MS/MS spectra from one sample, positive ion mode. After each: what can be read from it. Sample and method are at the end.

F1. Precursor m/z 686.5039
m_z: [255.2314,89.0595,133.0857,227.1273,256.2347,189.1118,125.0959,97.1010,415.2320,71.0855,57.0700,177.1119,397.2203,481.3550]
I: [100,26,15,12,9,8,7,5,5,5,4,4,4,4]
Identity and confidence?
Tentatively CCCCCCCCCCCCCC(=O)OCCOCCOCCOCCOCCOCCOCCOCCOCCOCCO or a related isomer (C34H68O12, [M+NH4]+). RT = 456 s.
Possible structures for C34H68O12 [M+NH4]+ (probability): CCCCCCCCCCCCCC(=O)OCCOCCOCCOCCOCCOCCOCCOCCOCCOCCO (0.63); none of these (0.37)
Peak assignments: 255.2314 = C16H31O2+; 227.1273 = C12H19O4+; 189.1118 = C9H17O4+; 177.1119 = C8H17O4+; 133.0857 = C6H13O3+; 125.0959 = C8H13O+; 97.1010 = C7H13+; 89.0595 = C4H9O2+; 71.0855 = C5H11+; 57.0700 = C4H9+

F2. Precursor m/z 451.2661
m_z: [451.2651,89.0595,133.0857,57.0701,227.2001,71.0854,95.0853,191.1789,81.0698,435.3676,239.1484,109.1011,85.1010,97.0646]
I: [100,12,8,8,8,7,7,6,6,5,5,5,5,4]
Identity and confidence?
Best ion formula, uncertain: C23H40NaO7+. Another ion of the same compound would help confirm this. RT = 456 s.
Peak assignments: 451.2651 = C23H40NaO7+ (precursor); 239.1484 = C10H23O6+; 227.2001 = C14H27O2+; 191.1789 = C14H23+; 133.0857 = C6H13O3+; 109.1011 = C8H13+; 97.0646 = C6H9O+; 95.0853 = C7H11+; 89.0595 = C4H9O2+; 85.1010 = C6H13+; 81.0698 = C6H9+; 71.0854 = C5H11+; 57.0701 = C4H9+

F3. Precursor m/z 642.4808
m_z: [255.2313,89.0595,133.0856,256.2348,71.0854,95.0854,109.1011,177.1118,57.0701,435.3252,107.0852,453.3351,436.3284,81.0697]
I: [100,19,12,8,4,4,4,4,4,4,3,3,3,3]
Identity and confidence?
Small ions: 133.0856 C6H13O3+, 89.0595 C4H9O2+. No formula scored well. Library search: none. RT = 458 s

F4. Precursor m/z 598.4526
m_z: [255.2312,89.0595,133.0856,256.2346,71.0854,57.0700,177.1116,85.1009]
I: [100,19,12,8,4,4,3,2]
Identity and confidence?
[M+NH4]+ of C30H60O10; probably CCCCCCCCCCCCCC(=O)OCCOCCOCCOCCOCCOCCOCCOCCO or a near isomer. RT = 458 s.
Possible structures for C30H60O10 [M+NH4]+ (probability): CCCCCCCCCCCCCC(=O)OCCOCCOCCOCCOCCOCCOCCOCCO (0.75); none of these (0.25)
Peak assignments: 255.2312 = C16H31O2+; 133.0856 = C6H13O3+; 89.0595 = C4H9O2+

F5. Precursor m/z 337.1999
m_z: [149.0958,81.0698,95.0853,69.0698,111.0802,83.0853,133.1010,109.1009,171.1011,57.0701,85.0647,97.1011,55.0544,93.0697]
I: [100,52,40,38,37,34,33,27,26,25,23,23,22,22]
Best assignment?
C19H29O5+; most likely C19H28O5 as [M+H]+. No structure assigned. RT = 458 s.
Peak assignments: 171.1011 = C9H15O3+; 149.0958 = C10H13O+; 133.1010 = C10H13+; 111.0802 = C7H11O+; 109.1009 = C8H13+; 97.1011 = C7H13+; 95.0853 = C7H11+; 93.0697 = C7H9+; 85.0647 = C5H9O+; 83.0853 = C6H11+; 81.0698 = C6H9+; 69.0698 = C5H9+; 57.0701 = C4H9+; 55.0544 = C4H7+

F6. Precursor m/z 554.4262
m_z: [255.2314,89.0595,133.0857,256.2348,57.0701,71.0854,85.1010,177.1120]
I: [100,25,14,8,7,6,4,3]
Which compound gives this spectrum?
Tentatively CCCCCCCCCCCCCC(=O)OCCOCCOCCOCCOCCOCCOCCO or a related isomer (C28H56O9, [M+NH4]+). Class: Fatty Acyls. RT = 459 s.
Possible structures for C28H56O9 [M+NH4]+ (probability): CCCCCCCCCCCCCC(=O)OCCOCCOCCOCCOCCOCCOCCO (0.70); none of these (0.30)
Peak assignments: 255.2314 = C16H31O2+; 133.0857 = C6H13O3+; 89.0595 = C4H9O2+; 71.0854 = C5H11+; 57.0701 = C4H9+

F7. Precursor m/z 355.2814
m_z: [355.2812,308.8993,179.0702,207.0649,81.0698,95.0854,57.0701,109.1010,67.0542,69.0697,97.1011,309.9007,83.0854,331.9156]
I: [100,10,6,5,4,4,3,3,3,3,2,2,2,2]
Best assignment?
Best ion formula, uncertain: C19H40NaO4+. RT = 460 s.
Peak assignments: 355.2812 = C19H40NaO4+ (precursor); 109.1010 = C8H13+; 97.1011 = C7H13+; 95.0854 = C7H11+; 83.0854 = C6H11+; 81.0698 = C6H9+; 69.0697 = C5H9+; 67.0542 = C5H7+; 57.0701 = C4H9+

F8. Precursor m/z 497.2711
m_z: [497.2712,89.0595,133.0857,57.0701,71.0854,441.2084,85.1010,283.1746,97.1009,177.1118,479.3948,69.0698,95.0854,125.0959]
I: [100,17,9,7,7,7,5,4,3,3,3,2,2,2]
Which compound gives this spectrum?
C24H42NaO9+; most likely C24H42O9 as [M+Na]+. No structure assigned. This scan alone may not settle the call. RT = 461 s.
Peak assignments: 497.2712 = C24H42NaO9+ (precursor); 441.2084 = C20H34NaO9+ (C4H8 lost); 283.1746 = C12H27O7+; 177.1118 = C8H17O4+; 133.0857 = C6H13O3+; 125.0959 = C8H13O+; 97.1009 = C7H13+; 95.0854 = C7H11+; 89.0595 = C4H9O2+; 85.1010 = C6H13+; 71.0854 = C5H11+; 69.0698 = C5H9+; 57.0701 = C4H9+

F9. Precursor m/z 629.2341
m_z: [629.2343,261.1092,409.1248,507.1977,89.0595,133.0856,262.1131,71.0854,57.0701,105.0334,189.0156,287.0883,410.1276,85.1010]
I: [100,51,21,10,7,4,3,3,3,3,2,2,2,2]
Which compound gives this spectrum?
C34H38NaO10+; most likely C34H38O10 as [M+Na]+. No structure assigned. RT = 461 s.
Peak assignments: 629.2343 = C34H38NaO10+ (precursor); 507.1977 = C27H32NaO8+; 409.1248 = C21H22NaO7+; 287.0883 = C14H16NaO5+; 261.1092 = C13H18NaO4+; 189.0156 = C8H6NaO4+; 105.0334 = C7H5O+; 85.1010 = C6H13+; 71.0854 = C5H11+; 57.0701 = C4H9+

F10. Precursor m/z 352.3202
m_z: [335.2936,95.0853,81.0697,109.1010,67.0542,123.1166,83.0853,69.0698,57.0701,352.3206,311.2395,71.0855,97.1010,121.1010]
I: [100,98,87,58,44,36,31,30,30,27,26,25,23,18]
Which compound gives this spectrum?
A weak lead: FA 22:3, C22H38O2, [M+NH4]+. RT = 462 s.
Peak assignments: 352.3206 = C22H42NO2+ (precursor); 335.2936 = C22H39O2+ (NH3 lost); 123.1166 = C9H15+; 121.1010 = C9H13+; 109.1010 = C8H13+; 97.1010 = C7H13+; 95.0853 = C7H11+; 83.0853 = C6H11+; 81.0697 = C6H9+; 71.0855 = C5H11+; 69.0698 = C5H9+; 67.0542 = C5H7+; 57.0701 = C4H9+

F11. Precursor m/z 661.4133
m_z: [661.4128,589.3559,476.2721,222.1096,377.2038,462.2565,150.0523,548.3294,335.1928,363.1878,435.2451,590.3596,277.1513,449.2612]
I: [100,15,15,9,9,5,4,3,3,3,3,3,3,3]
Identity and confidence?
C33H58N4NaO8+; most likely C33H58N4O8 as [M+Na]+. No structure assigned. Class: Peptidomimetics. RT = 462 s.
Possible structures for C33H58N4O8 [M+Na]+ (probability): Sporidesmolide-I, CC(C)CC1N=C(O)C(C(C)C)N=C(O)C(C(C)C)OC(=O)C(CC(C)C)N(C)C(=O)C(C(C)C)N=C(O)C(C(C)C)OC1=O (0.16); CC(C)CC1NC(=O)C(C(C)C)NC(=O)CC(C)COC(=O)C(CC(C)C)N(C)C(=O)C(C(C)C)NC(=O)C(C(C)C)OC1=O (0.14); none of these (0.70)
Peak assignments: 661.4128 = C33H58N4NaO8+ (precursor); 589.3559 = C29H50N4NaO7+ (C4H8O lost); 548.3294 = C27H47N3NaO7+; 476.2721 = C23H39N3NaO6+; 462.2565 = C22H37N3NaO6+; 277.1513 = C13H22N2NaO3+; 222.1096 = C10H17NNaO3+; 150.0523 = C6H9NNaO2+

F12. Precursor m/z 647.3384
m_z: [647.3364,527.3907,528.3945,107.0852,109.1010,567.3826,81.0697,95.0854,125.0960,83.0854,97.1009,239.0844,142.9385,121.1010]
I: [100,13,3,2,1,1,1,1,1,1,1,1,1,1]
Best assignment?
Precursor loses SO3 to 567.3826. Small ions: 125.0960 C8H13O+, 121.1010 C9H13+, 109.1010 C8H13+, 107.0852 C8H11+, 97.1009 C7H13+, 95.0854 C7H11+, 83.0854 C6H11+, 81.0697 C6H9+. No formula scored well. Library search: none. RT = 462 s

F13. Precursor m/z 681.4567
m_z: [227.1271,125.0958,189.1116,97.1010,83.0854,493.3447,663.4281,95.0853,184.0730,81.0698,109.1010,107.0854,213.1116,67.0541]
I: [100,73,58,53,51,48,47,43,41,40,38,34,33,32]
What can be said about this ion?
Small ions: 125.0958 C8H13O+, 109.1010 C8H13+, 107.0854 C8H11+, 97.1010 C7H13+, 95.0853 C7H11+, 83.0854 C6H11+, 81.0698 C6H9+, 67.0541 C5H7+. No formula scored well. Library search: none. RT = 463 s

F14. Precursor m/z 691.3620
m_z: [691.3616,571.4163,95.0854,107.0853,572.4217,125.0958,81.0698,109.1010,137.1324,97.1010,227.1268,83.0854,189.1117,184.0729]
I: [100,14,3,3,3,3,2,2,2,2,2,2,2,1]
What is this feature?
Small ions: 137.1324 C10H17+, 125.0958 C8H13O+, 109.1010 C8H13+, 107.0853 C8H11+, 97.1010 C7H13+, 95.0854 C7H11+, 83.0854 C6H11+, 81.0698 C6H9+. No formula scored well. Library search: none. RT = 464 s

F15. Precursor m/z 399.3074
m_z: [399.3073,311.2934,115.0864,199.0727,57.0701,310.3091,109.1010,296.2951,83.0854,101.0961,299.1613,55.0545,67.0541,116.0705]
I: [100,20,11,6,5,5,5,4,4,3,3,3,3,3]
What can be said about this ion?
C21H44NaO5+; most likely C21H44O5 as [M+Na]+. No structure assigned. Class: Organooxygen compounds. Another ion of the same compound would help confirm this. RT = 467 s.
Peak assignments: 399.3073 = C21H44NaO5+ (precursor); 311.2934 = C20H39O2+ (CH5NaO3 lost); 109.1010 = C8H13+; 101.0961 = C6H13O+; 83.0854 = C6H11+; 67.0541 = C5H7+; 57.0701 = C4H9+; 55.0545 = C4H7+

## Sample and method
Source given for the study: built environment
Acquired on: Q Exactive
Setting: office building
Surface location: floor_by_exit
Extract: 50% ethanol
Method: C18 positive ESI Q Exactive Plus
Material: cloth surface swab
Dataset: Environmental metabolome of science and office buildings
Keywords: built environment
